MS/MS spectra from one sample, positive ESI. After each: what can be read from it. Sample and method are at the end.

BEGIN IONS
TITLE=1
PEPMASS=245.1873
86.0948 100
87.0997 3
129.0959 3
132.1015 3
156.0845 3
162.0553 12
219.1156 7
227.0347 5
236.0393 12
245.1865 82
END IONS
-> Ion C12H25N2O3+, likely [M+H]+ of C12H24N2O3; structure open. Some main peaks are unassigned, so the spectrum may be mixed. It comes off at 127 s.

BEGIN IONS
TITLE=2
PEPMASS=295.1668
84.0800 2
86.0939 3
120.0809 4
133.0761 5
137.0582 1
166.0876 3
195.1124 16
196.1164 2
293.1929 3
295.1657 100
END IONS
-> Ion C15H23N2O4+, likely [M+H]+ of C15H22N2O4; structure open. A better scan would help confirm this. It comes off at 127 s.
Annotated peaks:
  295.1657: C15H23N2O4+ (precursor)
  195.1124: C10H15N2O2+
  133.0761: C8H9N2+
  120.0809: C8H10N+
  84.0800: C5H10N+

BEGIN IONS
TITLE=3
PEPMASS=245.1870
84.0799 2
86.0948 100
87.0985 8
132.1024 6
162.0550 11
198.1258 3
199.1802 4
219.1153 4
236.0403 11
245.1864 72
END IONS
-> The ion is C12H25N2O3+. A better scan would help confirm this. Some main peaks are unassigned, so the spectrum may be mixed. It comes off at 128 s.

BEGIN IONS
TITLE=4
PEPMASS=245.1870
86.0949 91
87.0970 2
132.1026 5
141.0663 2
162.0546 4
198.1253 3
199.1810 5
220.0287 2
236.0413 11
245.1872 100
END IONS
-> The ion is C12H25N2O3+. A better scan would help confirm this. It comes off at 129 s.

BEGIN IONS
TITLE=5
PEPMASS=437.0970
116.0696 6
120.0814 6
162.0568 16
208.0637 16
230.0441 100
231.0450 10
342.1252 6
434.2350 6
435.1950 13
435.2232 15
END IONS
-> Tentative composition C20H18N2NaO8+. A better scan would help confirm this. It comes off at 130 s.
Annotated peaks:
  230.0441: C12H8NO4+
  208.0637: C13H8N2O+•
  120.0814: C8H10N+

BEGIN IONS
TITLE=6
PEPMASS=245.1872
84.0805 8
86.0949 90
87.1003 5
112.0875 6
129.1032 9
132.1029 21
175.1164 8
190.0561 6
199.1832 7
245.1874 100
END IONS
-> Ion C12H25N2O3+, likely [M+H]+ of C12H24N2O3; structure open. It comes off at 130 s.

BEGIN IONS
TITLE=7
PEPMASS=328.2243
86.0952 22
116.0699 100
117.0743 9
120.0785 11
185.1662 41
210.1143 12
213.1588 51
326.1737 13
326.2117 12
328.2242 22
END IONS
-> The ion is C16H30N3O4+. A better scan would help confirm this. It comes off at 131 s.

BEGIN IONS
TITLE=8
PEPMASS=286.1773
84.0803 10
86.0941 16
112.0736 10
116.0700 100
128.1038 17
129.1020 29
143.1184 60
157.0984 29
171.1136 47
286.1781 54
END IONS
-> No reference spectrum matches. Candidate ion formulas, none certain: C13H24N3O4+ (45% of fragment height). Small ions: 143.1184 C7H15N2O+, 116.0700 C5H10NO2+, 84.0803 C5H10N+. It comes off at 131 s.

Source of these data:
Sample origin: Mus musculus
Instrument: maXis
Preparation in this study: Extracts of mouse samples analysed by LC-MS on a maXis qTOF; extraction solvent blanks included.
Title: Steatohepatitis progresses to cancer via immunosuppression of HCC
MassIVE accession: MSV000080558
